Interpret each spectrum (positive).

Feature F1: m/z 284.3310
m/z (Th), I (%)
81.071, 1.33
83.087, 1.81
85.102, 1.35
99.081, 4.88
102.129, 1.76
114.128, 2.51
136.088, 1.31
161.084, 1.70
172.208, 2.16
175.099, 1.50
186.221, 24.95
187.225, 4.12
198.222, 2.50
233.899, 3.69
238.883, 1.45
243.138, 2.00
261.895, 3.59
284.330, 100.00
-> Ion formula probably C19H42N+. This scan alone may not settle the call. Estimated probability 0.81. Retention 592 s.
Peak formulas, by exact mass: 114.128: C7H16N+; 186.221: C12H28N+ (C7H14 lost); 198.222: C13H28N+ (C6H14 lost); 284.330: C19H42N+ precursor

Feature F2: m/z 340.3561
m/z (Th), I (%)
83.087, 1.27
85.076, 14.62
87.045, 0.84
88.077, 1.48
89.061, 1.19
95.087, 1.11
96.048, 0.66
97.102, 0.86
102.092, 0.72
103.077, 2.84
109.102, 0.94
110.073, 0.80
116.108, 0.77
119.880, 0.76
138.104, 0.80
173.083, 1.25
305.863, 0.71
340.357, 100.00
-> Ion formula probably C22H46NO+. Retention 593 s.

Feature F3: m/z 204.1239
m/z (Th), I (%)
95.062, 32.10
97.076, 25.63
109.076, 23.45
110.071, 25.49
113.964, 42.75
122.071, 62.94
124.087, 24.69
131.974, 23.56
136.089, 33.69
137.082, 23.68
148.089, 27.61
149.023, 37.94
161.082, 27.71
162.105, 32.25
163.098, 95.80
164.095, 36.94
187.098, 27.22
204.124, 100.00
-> Ion formula probably C10H14N5+. Estimated probability 0.57. Retention 594 s.
Peak formulas, by exact mass: 97.076: C5H9N2+; 109.076: C6H9N2+ (C4H5N3 lost); 110.071: C5H8N3+ (C5H6N2 lost); 122.071: C6H8N3+ (C4H6N2 lost); 124.087: C6H10N3+ (C4H4N2 lost); 137.082: C6H9N4+ (C4H5N lost); 161.082: C8H9N4+ (C2H5N lost); 163.098: C8H11N4+ (C2H3N lost); 187.098: C10H11N4+ (NH3 lost); 204.124: C10H14N5+ precursor

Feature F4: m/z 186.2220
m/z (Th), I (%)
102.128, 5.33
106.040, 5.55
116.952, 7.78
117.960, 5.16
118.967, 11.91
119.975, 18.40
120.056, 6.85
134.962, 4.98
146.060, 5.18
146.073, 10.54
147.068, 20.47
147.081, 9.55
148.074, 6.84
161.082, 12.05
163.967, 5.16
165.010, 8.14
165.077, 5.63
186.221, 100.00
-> Ion formula probably C12H28N+. May be an in-source fragment. Retention 594 s.

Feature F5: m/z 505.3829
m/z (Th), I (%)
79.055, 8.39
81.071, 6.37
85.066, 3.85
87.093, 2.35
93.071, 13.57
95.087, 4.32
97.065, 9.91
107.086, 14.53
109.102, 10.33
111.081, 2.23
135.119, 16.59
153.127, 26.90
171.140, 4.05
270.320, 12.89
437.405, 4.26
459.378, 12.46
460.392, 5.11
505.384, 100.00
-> Precursor loses CH2O2 to 459.378. Fragments with one fitting formula: 109.102 C8H13+, 107.086 C8H11+, 97.065 C6H9O+, 79.055 C6H7+. Retention 594 s.

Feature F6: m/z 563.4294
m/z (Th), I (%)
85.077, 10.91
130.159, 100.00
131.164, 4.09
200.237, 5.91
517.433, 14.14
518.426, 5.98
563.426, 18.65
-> Fragments with one fitting formula: 130.159 C8H20N+, 85.077 C4H9N2+. Retention 596 s.

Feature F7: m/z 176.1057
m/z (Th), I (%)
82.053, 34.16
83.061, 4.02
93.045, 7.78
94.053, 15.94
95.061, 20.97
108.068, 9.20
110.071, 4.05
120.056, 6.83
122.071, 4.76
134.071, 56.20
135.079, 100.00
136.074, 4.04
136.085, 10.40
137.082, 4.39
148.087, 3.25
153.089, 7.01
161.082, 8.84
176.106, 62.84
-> Fragments with one fitting formula: 134.071 C7H8N3+, 120.056 C6H6N3+. Retention 597 s.

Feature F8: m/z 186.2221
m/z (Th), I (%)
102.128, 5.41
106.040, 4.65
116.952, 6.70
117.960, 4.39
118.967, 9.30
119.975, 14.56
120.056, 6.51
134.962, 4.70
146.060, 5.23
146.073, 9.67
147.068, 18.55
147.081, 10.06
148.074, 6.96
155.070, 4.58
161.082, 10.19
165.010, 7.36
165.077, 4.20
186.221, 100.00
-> Ion formula probably C12H28N+. May be an in-source fragment. Retention 600 s.

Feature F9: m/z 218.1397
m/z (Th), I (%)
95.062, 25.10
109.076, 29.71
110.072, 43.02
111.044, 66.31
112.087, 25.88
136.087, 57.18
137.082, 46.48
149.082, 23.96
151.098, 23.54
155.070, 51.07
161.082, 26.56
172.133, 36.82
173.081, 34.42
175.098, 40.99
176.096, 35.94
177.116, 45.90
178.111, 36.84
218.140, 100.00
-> The ion is C11H16N5+. Another ion of the same compound would help confirm this. Retention 600 s.

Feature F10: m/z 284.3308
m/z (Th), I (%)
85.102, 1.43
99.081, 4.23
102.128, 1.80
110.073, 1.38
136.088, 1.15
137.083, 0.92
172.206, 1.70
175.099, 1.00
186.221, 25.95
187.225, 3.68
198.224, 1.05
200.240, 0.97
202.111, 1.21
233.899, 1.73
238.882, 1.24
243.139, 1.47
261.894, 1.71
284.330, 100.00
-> Ion formula probably C19H42N+. This scan alone may not settle the call. Estimated probability 0.81. Retention 603 s.
Peak formulas, by exact mass: 102.128: C6H16N+; 172.206: C11H26N+; 186.221: C12H28N+ (C7H14 lost); 284.330: C19H42N+ precursor

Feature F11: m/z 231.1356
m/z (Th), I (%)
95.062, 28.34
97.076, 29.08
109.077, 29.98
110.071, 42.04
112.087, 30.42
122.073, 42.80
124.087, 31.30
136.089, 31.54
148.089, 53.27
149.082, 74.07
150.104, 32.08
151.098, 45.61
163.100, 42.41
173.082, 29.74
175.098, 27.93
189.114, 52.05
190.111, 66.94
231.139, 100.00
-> Fragments with one fitting formula: 151.098 C7H11N4+, 124.087 C6H10N3+, 112.087 C5H10N3+, 110.071 C5H8N3+, 97.076 C5H9N2+. Retention 603 s.

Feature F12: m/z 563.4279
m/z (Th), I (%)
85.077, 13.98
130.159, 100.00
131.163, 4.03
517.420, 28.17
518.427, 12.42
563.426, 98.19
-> Tentative formulas, best first: C29H59N2O8+ 0.09. Fragments with one fitting formula: 130.159 C8H20N+, 85.077 C4H9N2+. Retention 603 s.

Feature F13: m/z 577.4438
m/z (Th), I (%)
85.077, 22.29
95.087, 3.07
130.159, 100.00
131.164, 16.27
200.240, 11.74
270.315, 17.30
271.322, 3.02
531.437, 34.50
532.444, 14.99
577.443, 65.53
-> Fragments with one fitting formula: 130.159 C8H20N+, 85.077 C4H9N2+. Retention 604 s.

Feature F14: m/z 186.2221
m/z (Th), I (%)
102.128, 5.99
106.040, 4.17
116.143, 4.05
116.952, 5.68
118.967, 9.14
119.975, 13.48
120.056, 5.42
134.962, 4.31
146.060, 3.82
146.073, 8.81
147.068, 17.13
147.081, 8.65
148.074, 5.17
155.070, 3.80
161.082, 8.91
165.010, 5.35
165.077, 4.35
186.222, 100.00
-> Ion formula probably C12H28N+. Retention 606 s.

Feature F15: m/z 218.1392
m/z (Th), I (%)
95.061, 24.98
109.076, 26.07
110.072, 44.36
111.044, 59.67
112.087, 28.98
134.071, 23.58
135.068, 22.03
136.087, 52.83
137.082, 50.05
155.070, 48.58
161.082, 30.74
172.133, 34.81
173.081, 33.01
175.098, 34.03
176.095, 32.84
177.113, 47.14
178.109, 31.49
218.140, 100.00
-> Ion formula probably C10H20NO4+. This scan alone may not settle the call. Retention 606 s.

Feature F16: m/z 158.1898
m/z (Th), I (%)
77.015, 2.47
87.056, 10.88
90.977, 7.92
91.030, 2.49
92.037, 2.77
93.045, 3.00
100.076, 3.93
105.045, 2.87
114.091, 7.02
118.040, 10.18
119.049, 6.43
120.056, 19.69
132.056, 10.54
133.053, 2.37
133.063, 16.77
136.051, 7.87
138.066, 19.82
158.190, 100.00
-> No confident match or formula. Retention 607 s.

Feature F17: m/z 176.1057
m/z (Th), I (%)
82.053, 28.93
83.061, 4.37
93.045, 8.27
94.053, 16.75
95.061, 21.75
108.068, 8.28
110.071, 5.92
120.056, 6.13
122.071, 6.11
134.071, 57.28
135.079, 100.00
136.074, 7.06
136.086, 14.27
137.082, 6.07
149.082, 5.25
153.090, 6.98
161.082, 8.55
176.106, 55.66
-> Fragments with one fitting formula: 134.071 C7H8N3+, 122.071 C6H8N3+, 120.056 C6H6N3+, 110.071 C5H8N3+. Retention 608 s.

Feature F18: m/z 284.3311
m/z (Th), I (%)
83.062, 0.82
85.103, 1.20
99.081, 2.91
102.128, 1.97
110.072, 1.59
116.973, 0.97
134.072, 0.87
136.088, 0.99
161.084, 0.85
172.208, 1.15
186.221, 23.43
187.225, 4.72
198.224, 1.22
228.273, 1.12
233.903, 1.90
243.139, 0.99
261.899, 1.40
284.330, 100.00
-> Ion formula probably C19H42N+. This scan alone may not settle the call. Estimated probability 0.81. Retention 608 s.
Peak formulas, by exact mass: 102.128: C6H16N+; 186.221: C12H28N+ (C7H14 lost); 284.330: C19H42N+ precursor

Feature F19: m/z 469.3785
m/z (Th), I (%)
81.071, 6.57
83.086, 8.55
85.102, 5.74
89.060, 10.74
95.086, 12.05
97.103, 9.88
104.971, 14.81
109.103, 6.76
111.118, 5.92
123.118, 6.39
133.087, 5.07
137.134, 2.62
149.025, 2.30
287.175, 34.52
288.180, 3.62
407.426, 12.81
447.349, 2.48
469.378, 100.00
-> Fragments with one fitting formula: 95.086 C7H11+, 89.060 C4H9O2+, 83.086 C6H11+. Retention 610 s.

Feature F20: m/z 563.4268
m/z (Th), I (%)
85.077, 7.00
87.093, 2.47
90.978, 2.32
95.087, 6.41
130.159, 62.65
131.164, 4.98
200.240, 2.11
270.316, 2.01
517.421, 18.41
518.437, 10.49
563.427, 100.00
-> Tentative formulas, best first: C29H59N2O8+ 0.47. Precursor loses CH2O2 to 517.421. Fragments with one fitting formula: 130.159 C8H20N+. Retention 610 s.

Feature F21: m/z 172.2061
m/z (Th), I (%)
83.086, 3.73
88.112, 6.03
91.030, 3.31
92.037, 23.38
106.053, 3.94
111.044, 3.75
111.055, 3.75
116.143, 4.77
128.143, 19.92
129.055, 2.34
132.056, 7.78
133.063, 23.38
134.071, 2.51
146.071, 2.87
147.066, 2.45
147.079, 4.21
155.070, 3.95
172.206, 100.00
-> Ion formula probably C11H26N+. This spectrum alone may not be enough to confirm it. Retention 611 s.

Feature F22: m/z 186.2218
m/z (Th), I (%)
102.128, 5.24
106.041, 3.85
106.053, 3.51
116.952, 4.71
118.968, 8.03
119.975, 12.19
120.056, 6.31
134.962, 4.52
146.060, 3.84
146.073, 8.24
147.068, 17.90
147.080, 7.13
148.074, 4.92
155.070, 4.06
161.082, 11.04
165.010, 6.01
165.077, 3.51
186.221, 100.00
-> Ion formula probably C12H28N+. May be an in-source fragment. Retention 612 s.

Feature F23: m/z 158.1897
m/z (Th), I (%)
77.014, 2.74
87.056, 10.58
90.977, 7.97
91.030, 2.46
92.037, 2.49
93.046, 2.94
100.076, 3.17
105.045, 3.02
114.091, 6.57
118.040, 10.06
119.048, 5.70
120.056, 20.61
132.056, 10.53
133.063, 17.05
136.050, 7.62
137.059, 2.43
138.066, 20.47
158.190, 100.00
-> Not annotated. Retention 612 s.

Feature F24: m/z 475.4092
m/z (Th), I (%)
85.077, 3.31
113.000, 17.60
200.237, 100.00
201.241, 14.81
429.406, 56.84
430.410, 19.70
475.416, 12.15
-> Tentative formulas, best first: C26H55N2O5+ 0.29. Precursor loses CH2O2 to 429.406. Retention 613 s.

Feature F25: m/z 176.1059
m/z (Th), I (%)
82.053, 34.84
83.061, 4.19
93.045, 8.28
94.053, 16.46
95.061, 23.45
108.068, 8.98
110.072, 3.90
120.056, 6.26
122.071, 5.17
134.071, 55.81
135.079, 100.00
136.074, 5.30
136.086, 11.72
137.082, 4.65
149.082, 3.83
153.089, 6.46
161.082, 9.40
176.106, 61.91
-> Fragments with one fitting formula: 134.071 C7H8N3+, 122.071 C6H8N3+, 120.056 C6H6N3+. Retention 614 s.

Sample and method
MS platform: Q Exactive
Preparation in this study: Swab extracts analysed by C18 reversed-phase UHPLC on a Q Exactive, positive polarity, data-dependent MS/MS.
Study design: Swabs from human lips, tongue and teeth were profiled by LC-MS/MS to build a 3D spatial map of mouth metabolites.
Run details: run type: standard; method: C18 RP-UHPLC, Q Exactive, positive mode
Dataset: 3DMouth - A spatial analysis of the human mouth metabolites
